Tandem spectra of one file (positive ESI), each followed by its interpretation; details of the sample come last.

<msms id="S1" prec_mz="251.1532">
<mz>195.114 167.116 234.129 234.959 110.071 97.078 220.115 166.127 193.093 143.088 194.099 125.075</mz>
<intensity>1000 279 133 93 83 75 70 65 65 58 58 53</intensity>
<ion>"C10H15N2O2+ (C2H4N2 lost)" "C9H15N2O+ (C3H4N2O lost)" "" "" "C5H8N3+ (C7H11NO2 lost)" "C5H9N2+ (C7H10N2O2 lost)" "" "" "" "" "" ""</ion>
</msms>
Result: C12H19N4O2+; most likely C12H18N4O2 as [M+H]+. No structure assigned. A better scan would help confirm this. Estimated probability 0.72. RT = 42 s.
Possible structures for C12H18N4O2 [M+H]+ (probability): Cyclo(histidyl-leucyl), CC(C)CC1NC(=O)C(Cc2cnc[nH]2)NC1=O (30%) | none of these (70%)

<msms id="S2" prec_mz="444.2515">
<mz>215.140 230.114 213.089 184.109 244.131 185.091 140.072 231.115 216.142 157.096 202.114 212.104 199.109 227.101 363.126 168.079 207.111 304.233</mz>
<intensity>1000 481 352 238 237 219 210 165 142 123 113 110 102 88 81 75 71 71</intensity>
<ion>"C10H19N2O3+" "C9H16N3O4+" "" "C8H14N3O2+" "" "C8H13N2O3+" "C7H10NO2+" "" "" "C7H13N2O2+" "" "C9H14N3O3+" "C9H15N2O3+" "" "" "" "" "C13H30N5O3+ (C6H4O4 lost)"</ion>
</msms>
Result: C19H34N5O7+; most likely C19H33N5O7 as [M+H]+. No structure assigned. Estimated probability 0.87. RT = 102 s.
Possible structures for C19H33N5O7 [M+H]+ (probability): CC(C)C(NC(=O)C1CCCN1C(=O)C(NC(=O)C(N)CCC(N)=O)C(C)O)C(=O)O (in silico) (14%) | CC(C)C(NC(=O)C1CCCN1C(=O)C(CCC(N)=O)NC(=O)C(N)C(C)O)C(=O)O (in silico) (3%) | none of these (83%)

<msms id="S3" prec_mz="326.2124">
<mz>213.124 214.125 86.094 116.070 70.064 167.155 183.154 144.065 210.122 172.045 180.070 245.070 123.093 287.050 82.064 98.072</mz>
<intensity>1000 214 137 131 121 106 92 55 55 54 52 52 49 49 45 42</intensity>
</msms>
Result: Tentative composition C21H28NO2+. A better scan would help confirm this. Much of the strong signal is not assigned to this ion. RT = 104 s

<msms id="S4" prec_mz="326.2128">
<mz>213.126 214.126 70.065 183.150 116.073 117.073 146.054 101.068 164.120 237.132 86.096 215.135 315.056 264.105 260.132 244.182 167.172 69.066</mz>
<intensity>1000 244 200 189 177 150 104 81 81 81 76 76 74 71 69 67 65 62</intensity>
<ion>"C15H17O+ (C6H11NO lost)" "" "C4H8N+" "" "" "" "" "" "" "" "C5H12N+" "" "" "" "" "" "" ""</ion>
</msms>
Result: Tentative composition C21H28NO2+. A better scan would help confirm this. Estimated probability 0.75. RT = 106 s

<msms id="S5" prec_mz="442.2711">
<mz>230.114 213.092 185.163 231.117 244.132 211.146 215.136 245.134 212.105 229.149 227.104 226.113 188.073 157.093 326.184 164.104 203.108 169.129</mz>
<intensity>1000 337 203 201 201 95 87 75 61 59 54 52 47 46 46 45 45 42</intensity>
<ion>"C9H16N3O4+" "C14H13O2+" "" "" "" "" "" "" "" "" "" "C5H16N5O5+" "" "" "" "C5H14N3O3+" "C13H15O2+" ""</ion>
</msms>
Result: C20H36N5O6+; most likely C20H35N5O6 as [M+H]+. No structure assigned. Estimated probability 0.81. RT = 106 s.
Possible structures for C20H35N5O6 [M+H]+ (probability): CCC(C)C(N)C(=O)NC(C(=O)N1CCCC1C(=O)NC(CC(N)=O)C(=O)O)C(C)C (in silico) (6%) | CC(C)CC(N)C(=O)NC(C(=O)N1CCCC1C(=O)NC(CC(N)=O)C(=O)O)C(C)C (in silico) (4%) | none of these (90%)

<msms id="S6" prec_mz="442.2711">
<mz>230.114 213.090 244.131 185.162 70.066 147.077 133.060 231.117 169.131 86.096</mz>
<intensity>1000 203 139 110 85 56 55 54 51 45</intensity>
<ion>"C9H16N3O4+" "C14H13O2+" "C10H18N3O4+ (C10H18N2O2 lost)" "" "C4H8N+" "C5H11N2O3+" "C4H9N2O3+" "" "" "C5H12N+"</ion>
</msms>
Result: C20H36N5O6+; most likely C20H35N5O6 as [M+H]+. No structure assigned. Estimated probability 0.83. RT = 108 s.
Possible structures for C20H35N5O6 [M+H]+ (probability): CCC(C)C(N)C(=O)NC(C(=O)N1CCCC1C(=O)NC(CC(N)=O)C(=O)O)C(C)C (in silico) (6%) | CC(C)CC(N)C(=O)NC(C(=O)N1CCCC1C(=O)NC(CC(N)=O)C(=O)O)C(C)C (in silico) (4%) | none of these (90%)

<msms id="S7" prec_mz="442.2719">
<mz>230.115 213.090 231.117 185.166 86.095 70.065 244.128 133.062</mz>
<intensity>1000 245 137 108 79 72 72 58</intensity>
<ion>"" "C14H13O2+" "" "C10H21N2O+" "C5H12N+" "C4H8N+" "C10H18N3O4+ (C10H18N2O2 lost)" "C4H9N2O3+"</ion>
</msms>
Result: C20H36N5O6+; most likely C20H35N5O6 as [M+H]+. No structure assigned. Estimated probability 0.85. RT = 110 s.
Possible structures for C20H35N5O6 [M+H]+ (probability): CCC(C)C(N)C(=O)NC(C(=O)N1CCCC1C(=O)NC(CC(N)=O)C(=O)O)C(C)C (in silico) (6%) | CC(C)CC(N)C(=O)NC(C(=O)N1CCCC1C(=O)NC(CC(N)=O)C(=O)O)C(C)C (in silico) (4%) | none of these (90%)

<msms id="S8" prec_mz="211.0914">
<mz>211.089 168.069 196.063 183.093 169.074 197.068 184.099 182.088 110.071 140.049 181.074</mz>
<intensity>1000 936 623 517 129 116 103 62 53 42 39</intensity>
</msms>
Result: Tentative composition C10H15N2OS+. Another ion of the same compound would help confirm this. Much of the strong signal is not assigned to this ion. RT = 110 s

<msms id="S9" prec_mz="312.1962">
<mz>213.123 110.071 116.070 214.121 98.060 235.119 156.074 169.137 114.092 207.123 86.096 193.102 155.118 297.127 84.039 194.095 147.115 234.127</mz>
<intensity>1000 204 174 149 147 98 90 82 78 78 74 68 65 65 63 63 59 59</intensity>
<ion>"C10H17N2O3+ (C5H9NO lost)" "C5H8N3+" "C5H10NO2+ (C10H16N2O2 lost)" "" "C5H8NO+" "" "" "" "C6H12NO+ (C9H14N2O3 lost)" "" "C5H12N+" "" "C8H15N2O+ (C7H11NO3 lost)" "" "" "C14H12N+ (CH14N2O4 lost)" "C11H15+ (C4H11N3O4 lost)" ""</ion>
</msms>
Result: Tentatively Val-pro-pro, CC(C)C(N)C(=O)N1CCCC1C(=O)N1CCCC1C(=O)O or a related isomer (C15H25N3O4, [M+H]+). A better scan would help confirm this. Estimated probability 0.53. RT = 111 s.
Possible structures for C15H25N3O4 [M+H]+ (probability): Val-pro-pro, CC(C)C(N)C(=O)N1CCCC1C(=O)N1CCCC1C(=O)O (33%) | none of these (67%)

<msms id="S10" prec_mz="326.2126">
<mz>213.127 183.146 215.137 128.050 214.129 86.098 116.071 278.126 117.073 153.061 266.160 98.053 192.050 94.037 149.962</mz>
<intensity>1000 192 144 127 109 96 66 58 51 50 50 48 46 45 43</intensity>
<ion>"C15H17O+ (C6H11NO lost)" "" "" "C9H6N+ (C12H22O2 lost)" "" "" "C5H10NO2+" "" "" "" "" "" "" "" ""</ion>
</msms>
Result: Tentative composition C21H28NO2+. A better scan would help confirm this. Estimated probability 0.80. RT = 112 s

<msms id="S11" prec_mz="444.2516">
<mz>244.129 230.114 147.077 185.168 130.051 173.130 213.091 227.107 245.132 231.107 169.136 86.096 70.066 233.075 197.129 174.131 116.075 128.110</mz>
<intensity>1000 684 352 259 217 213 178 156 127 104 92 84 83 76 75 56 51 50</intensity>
<ion>"C10H18N3O4+" "C9H16N3O4+" "C5H11N2O3+" "" "C5H8NO3+" "C8H17N2O2+" "C14H13O2+" "C15H15O2+" "" "C8H15N4O4+" "" "C5H12N+" "C4H8N+" "C8H13N2O6+" "C10H17N2O2+" "" "" ""</ion>
</msms>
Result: Tentative composition C19H34N5O7+. A better scan would help confirm this. Estimated probability 0.64. RT = 114 s

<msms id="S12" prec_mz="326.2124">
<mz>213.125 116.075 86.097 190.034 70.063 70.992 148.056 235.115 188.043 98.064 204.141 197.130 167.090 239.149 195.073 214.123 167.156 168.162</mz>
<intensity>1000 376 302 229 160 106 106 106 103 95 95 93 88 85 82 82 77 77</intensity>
<ion>"C15H17O+ (C6H11NO lost)" "" "C5H12N+" "" "" "" "" "" "" "" "" "C15H17+ (C6H11NO2 lost)" "" "" "" "C14H16NO+ (C7H12O lost)" "" ""</ion>
</msms>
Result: Tentative composition C21H28NO2+. Estimated probability 0.55. RT = 114 s

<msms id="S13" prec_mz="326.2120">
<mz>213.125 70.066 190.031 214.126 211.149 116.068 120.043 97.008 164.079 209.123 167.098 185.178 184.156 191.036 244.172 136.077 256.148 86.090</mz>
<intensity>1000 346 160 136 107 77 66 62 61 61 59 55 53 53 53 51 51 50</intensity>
<ion>"C10H17N2O3+ (C6H11NO lost)" "C4H8N+" "" "" "" "" "C7H6NO+" "" "" "" "" "" "" "" "" "C8H10NO+ (C8H18N2O3 lost)" "" ""</ion>
</msms>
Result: C16H28N3O4+; most likely C16H27N3O4 as [M+H]+. No structure assigned. A better scan would help confirm this. Estimated probability 0.71. RT = 116 s.
Possible structures for C16H27N3O4 [M+H]+ (probability): Ile-Pro-Pro, CCC(C)C(N)C(=O)N1CCCC1C(=O)N1CCCC1C(=O)O (24%) | Leu-Pro-Pro, CC(C)CC(N)C(=O)N1CCCC1C(=O)N1CCCC1C(=O)O (21%) | none of these (55%)

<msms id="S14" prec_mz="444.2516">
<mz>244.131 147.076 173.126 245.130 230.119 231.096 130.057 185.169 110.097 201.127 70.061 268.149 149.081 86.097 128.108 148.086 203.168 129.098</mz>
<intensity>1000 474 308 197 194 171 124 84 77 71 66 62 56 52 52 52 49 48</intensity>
<ion>"" "C5H11N2O3+" "" "" "C14H16NO2+" "" "" "" "C7H12N+" "C14H17O+" "" "C9H22N3O6+ (C10H12N2O lost)" "" "C5H12N+" "C7H14NO+" "C8H10N3+" "" ""</ion>
</msms>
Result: C19H34N5O7+; most likely C19H33N5O7 as [M+H]+. No structure assigned. A better scan would help confirm this. Estimated probability 0.80. RT = 119 s.
Possible structures for C19H33N5O7 [M+H]+ (probability): CC(C)C(NC(=O)C(N)C(C)O)C(=O)N1CCCC1C(=O)NC(CCC(N)=O)C(=O)O (in silico) (6%) | CCC(C)C(NC(=O)C(N)CO)C(=O)N1CCCC1C(=O)NC(CCC(N)=O)C(=O)O (in silico) (4%) | none of these (90%)

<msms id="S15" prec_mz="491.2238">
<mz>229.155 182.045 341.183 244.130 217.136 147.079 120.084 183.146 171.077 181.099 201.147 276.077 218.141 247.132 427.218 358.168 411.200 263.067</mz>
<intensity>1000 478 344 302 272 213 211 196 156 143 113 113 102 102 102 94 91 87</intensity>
<ion>"C11H21N2O3+" "C8H8NO4+" "" "C10H18N3O4+" "" "C10H11O+" "C5H14NS+" "" "C7H11N2O3+" "" "" "" "" "C15H19O3+" "" "" "" ""</ion>
</msms>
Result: C20H35N4O8S+; most likely C20H34N4O8S as [M+H]+. No structure assigned. A better scan would help confirm this. Estimated probability 0.78. RT = 121 s

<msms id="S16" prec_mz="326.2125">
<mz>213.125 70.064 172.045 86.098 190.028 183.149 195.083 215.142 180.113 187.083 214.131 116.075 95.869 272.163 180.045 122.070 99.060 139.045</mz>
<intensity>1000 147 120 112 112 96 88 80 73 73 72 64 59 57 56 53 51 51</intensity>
<ion>"C15H17O+ (C6H11NO lost)" "C4H8N+" "" "C5H12N+" "" "" "C14H11O+ (C7H17NO lost)" "C15H19O+ (C6H9NO lost)" "" "" "" "" "" "C17H22NO2+ (C4H6 lost)" "" "" "" ""</ion>
</msms>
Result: Tentative composition C21H28NO2+. A better scan would help confirm this. Estimated probability 0.75. RT = 122 s

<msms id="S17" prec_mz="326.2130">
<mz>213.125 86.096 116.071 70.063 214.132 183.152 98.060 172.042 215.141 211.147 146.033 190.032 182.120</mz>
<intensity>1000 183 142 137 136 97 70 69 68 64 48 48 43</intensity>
<ion>"" "C5H12N+" "C5H10NO2+" "" "C13H16N3+ (C3H12O4 lost)" "" "C5H8NO+" "" "" "" "" "" ""</ion>
</msms>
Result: Tentatively Ile-Pro-Pro, CCC(C)C(N)C(=O)N1CCCC1C(=O)N1CCCC1C(=O)O or a related isomer (C16H27N3O4, [M+H]+). Class: Polypeptides. Estimated probability 0.51. RT = 124 s.
Possible structures for C16H27N3O4 [M+H]+ (probability): Ile-Pro-Pro, CCC(C)C(N)C(=O)N1CCCC1C(=O)N1CCCC1C(=O)O (32%) | Leu-Pro-Pro, CC(C)CC(N)C(=O)N1CCCC1C(=O)N1CCCC1C(=O)O (26%) | none of these (42%)

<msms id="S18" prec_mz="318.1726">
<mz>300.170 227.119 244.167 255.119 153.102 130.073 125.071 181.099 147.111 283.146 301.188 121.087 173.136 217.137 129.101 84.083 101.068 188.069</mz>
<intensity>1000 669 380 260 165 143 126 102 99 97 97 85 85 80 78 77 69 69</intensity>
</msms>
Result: Tentative composition C18H24NO4+. A better scan would help confirm this. Much of the strong signal is not assigned to this ion. RT = 129 s

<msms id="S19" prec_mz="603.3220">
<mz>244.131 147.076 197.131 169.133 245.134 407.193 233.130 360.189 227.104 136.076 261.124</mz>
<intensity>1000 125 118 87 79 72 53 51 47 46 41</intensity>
<ion>"" "C5H11N2O3+" "" "C9H17N2O+" "" "" "C13H17N2O2+" "" "" "C8H10NO+" "C14H17N2O3+"</ion>
</msms>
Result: Likely CC(C)C(N)C(=O)N1CCCC1C(=O)NC(Cc1ccc(O)cc1)C(=O)N1CCCC1C(=O)NC(CCC(N)=O)C(=O)O or a close isomer (C29H42N6O8, [M+H]+). Class: Polypeptides. Estimated probability 0.78. RT = 129 s.
Possible structures for C29H42N6O8 [M+H]+ (probability): CC(C)C(N)C(=O)N1CCCC1C(=O)NC(Cc1ccc(O)cc1)C(=O)N1CCCC1C(=O)NC(CCC(N)=O)C(=O)O (78%) | none of these (22%)

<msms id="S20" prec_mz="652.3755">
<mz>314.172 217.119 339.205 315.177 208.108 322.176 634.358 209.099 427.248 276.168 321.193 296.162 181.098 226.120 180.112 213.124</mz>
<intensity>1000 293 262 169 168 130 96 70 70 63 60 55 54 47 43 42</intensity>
<ion>"" "" "" "" "C10H14N3O2+" "" "C30H48N7O8+ (H2O lost)" "" "" "" "" "" "C9H13N2O2+" "" "C9H14N3O+" "C10H17N2O3+"</ion>
</msms>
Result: C30H50N7O9+; most likely C30H49N7O9 as [M+H]+. No structure assigned. Estimated probability 0.89. RT = 129 s.
Possible structures for C30H49N7O9 [M+H]+ (probability): CC(C)CC(NC(=O)C1CCCN1C(=O)C(N)CCC(N)=O)C(=O)N1CCCC1C(=O)N1CCCC1C(=O)NC(C(=O)O)C(C)O (in silico) (13%) | none of these (87%)

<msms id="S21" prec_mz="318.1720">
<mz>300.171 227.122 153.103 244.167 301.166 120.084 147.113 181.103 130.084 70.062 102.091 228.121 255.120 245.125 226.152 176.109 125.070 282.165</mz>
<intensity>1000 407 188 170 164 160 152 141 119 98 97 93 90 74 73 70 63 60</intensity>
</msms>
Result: Tentative composition C18H24NO4+. A better scan would help confirm this. Much of the strong signal is not assigned to this ion. RT = 131 s

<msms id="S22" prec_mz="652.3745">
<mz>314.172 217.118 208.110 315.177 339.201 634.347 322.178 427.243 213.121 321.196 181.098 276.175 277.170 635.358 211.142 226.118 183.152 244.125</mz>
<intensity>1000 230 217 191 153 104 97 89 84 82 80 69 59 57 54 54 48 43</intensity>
<ion>"" "" "" "" "" "" "" "" "" "" "C9H13N2O2+" "" "C19H21N2+" "" "" "C10H16N3O3+" "" "C5H18N5O6+"</ion>
</msms>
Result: C30H50N7O9+; most likely C30H49N7O9 as [M+H]+. No structure assigned. Class: Polypeptides. Estimated probability 0.80. RT = 131 s.
Possible structures for C30H49N7O9 [M+H]+ (probability): CC(C)CC(NC(=O)C1CCCN1C(=O)C(N)CCC(N)=O)C(=O)N1CCCC1C(=O)N1CCCC1C(=O)NC(C(=O)O)C(C)O (in silico) (8%) | CCC(C)C(NC(=O)C1CCCN1C(=O)C(N)CCC(N)=O)C(=O)N1CCCC1C(=O)N1CCCC1C(=O)NC(C(=O)O)C(C)O (in silico) (3%) | none of these (89%)

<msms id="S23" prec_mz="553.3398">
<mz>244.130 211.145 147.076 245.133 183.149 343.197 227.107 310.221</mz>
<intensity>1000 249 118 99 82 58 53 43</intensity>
<ion>"C10H18N3O4+" "C11H19N2O2+" "C5H11N2O3+" "" "C10H19N2O+" "" "" ""</ion>
</msms>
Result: Tentatively CC(C)CC(N)C(=O)N1CCCC1C(=O)NC(C(=O)N1CCCC1C(=O)NC(CCC(N)=O)C(=O)O)C(C)C or a related isomer (C26H44N6O7, [M+H]+). Estimated probability 0.52. RT = 133 s.
Possible structures for C26H44N6O7 [M+H]+ (probability): CC(C)CC(N)C(=O)N1CCCC1C(=O)NC(C(=O)N1CCCC1C(=O)NC(CCC(N)=O)C(=O)O)C(C)C (52%) | CCC(C)C(N)C(=O)N1CCCC1C(=O)NC(C(=O)N1CCCC1C(=O)NC(CCC(N)=O)C(=O)O)C(C)C (in silico) (7%) | none of these (41%)

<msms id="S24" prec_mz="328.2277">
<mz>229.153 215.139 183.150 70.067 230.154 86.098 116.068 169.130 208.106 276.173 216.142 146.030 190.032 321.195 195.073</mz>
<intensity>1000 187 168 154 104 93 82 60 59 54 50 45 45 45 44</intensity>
<ion>"C11H21N2O3+ (C5H9NO lost)" "C10H19N2O3+ (C6H11NO lost)" "C10H19N2O+ (C6H11NO3 lost)" "C4H8N+" "" "C5H12N+" "" "" "" "C15H22N3O2+ (CH8O2 lost)" "" "" "" "" ""</ion>
</msms>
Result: Tentatively Ile-Pro-Val, CCC(C)C(N)C(=O)N1CCCC1C(=O)NC(C(=O)O)C(C)C or a related isomer (C16H29N3O4, [M+H]+). Estimated probability 0.52. RT = 133 s.
Possible structures for C16H29N3O4 [M+H]+ (probability): Diprotin B, CC(C)CC(NC(=O)C1CCCN1C(=O)C(N)C(C)C)C(=O)O (30%) | CCC(C)C(NC(=O)C1CCCN1C(=O)C(N)C(C)C)C(=O)O (30%) | Ile-Pro-Val, CCC(C)C(N)C(=O)N1CCCC1C(=O)NC(C(=O)O)C(C)C (6%) | none of these (34%)

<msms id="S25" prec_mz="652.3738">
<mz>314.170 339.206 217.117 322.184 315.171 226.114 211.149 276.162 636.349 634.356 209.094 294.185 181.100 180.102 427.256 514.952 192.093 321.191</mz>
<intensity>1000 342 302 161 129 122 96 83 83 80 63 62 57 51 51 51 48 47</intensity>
<ion>"" "" "" "" "" "C5H16N5O5+" "" "" "" "C30H48N7O8+ (H2O lost)" "" "" "C14H13+" "C10H14NO2+" "" "" "" ""</ion>
</msms>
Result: C30H50N7O9+; most likely C30H49N7O9 as [M+H]+. No structure assigned. Class: Polypeptides. Estimated probability 0.85. RT = 134 s.
Possible structures for C30H49N7O9 [M+H]+ (probability): CC(C)CC(NC(=O)C1CCCN1C(=O)C(N)CCC(N)=O)C(=O)N1CCCC1C(=O)N1CCCC1C(=O)NC(C(=O)O)C(C)O (in silico) (13%) | none of these (87%)

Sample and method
Source: Pseudomonas aeruginosa
Acquired on: microTOF LC
Sample: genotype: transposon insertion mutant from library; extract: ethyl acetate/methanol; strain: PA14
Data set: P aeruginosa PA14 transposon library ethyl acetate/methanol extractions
